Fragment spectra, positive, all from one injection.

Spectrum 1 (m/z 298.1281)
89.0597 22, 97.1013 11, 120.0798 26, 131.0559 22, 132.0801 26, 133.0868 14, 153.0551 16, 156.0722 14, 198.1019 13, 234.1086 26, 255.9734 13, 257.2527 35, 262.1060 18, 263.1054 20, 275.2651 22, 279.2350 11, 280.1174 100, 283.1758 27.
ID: Ion formula probably C14H20NO6+. A better scan would help confirm this. Elutes at 0.9 min.

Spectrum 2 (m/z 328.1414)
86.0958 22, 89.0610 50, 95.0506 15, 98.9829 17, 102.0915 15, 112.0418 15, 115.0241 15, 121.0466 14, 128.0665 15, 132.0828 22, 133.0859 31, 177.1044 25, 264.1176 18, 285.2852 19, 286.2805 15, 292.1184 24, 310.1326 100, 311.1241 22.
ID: Small ions: 102.0915 C5H12NO+, 86.0958 C5H12N+. Commonly read as 86.0958 (leucine or isoleucine immonium), though other structures fit. Elutes at 0.9 min.

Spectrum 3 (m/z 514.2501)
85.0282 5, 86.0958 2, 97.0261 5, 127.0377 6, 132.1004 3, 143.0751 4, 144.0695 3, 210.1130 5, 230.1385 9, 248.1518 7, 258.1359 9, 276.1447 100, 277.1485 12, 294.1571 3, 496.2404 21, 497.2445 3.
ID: Neutral losses: H2O to 496.2404. Elutes at 1.4 min.

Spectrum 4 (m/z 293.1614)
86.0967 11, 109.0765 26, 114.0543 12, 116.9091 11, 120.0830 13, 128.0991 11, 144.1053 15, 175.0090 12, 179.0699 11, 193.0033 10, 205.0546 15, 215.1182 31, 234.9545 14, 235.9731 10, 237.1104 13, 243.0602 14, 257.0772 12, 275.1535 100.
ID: Small ions: 114.0543 C5H8NO2+, 109.0765 C6H9N2+, 86.0967 C5H12N+. Elutes at 1.5 min.

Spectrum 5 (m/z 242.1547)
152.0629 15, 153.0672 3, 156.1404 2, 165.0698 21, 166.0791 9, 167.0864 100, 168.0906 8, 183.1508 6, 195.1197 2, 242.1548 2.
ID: Formula candidates: C16H20NO+, score 0.92. If right, neutral C16H19NO, [M+H]+. Under C16H20NO+: assigned ions: 167.0864 C13H11+, 165.0698 C13H9+. Elutes at 2.9 min.

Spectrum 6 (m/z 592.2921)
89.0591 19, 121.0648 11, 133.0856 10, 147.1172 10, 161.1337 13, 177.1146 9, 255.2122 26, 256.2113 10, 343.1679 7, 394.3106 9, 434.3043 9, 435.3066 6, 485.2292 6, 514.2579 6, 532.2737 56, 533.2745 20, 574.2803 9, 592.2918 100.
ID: C29H47NNaO8S+; most likely C29H47NO8S as [M+Na]+. No structure assigned. Elutes at 3.1 min.
Fragment ions: 592.2918 C29H47NNaO8S+ (precursor) | 574.2803 C29H45NNaO7S+ | 532.2737 C29H42NO6S+ | 434.3043 C27H41NNaO2+ | 255.2122 C19H27+ | 147.1172 C11H15+ | 121.0648 C8H9O+

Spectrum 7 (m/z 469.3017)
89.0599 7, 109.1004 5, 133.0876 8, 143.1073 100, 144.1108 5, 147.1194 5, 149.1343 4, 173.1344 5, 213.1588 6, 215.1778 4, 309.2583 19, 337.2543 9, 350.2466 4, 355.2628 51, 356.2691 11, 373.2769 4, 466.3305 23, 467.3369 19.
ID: Ion formula probably C22H45O10+. Some main peaks are unassigned, so the spectrum may be mixed. Elutes at 3.3 min.

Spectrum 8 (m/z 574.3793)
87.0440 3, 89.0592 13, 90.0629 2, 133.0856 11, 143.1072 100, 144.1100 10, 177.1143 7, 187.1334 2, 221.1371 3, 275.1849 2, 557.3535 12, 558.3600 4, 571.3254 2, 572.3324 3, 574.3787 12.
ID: [M+NH4]+ of C26H52O12, probably CCCCCC(=O)OCCOCCOCCOCCOCCOCCOCCOCCOCCOCCO. Class: Fatty Acyls. Elutes at 3.4 min.
Fragment ions: 574.3787 C26H56NO12+ (precursor) | 557.3535 C26H53O12+ | 143.1072 C8H15O2+ (*CCOC(=O)CCCCC) | 133.0856 C6H13O3+ (*CCOCCOCCO) | 89.0592 C4H9O2+ (*CCOCCO)
Chance of each structure for C26H52O12 [M+NH4]+: CCCCCC(=O)OCCOCCOCCOCCOCCOCCOCCOCCOCCOCCO, p=0.70 | CCC(C)(C)C(=O)OCCOCCOCCOCCOCCOCCOCCOCCOCCOCCO, p=0.04 | none of these, p=0.26

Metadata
Source: Homo sapiens
Instrument: maXis
Preparation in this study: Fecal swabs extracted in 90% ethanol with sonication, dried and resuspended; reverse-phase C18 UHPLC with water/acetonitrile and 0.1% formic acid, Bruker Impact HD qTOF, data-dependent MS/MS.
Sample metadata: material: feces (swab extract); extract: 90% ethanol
Project: AMG 500 09202016
Keywords: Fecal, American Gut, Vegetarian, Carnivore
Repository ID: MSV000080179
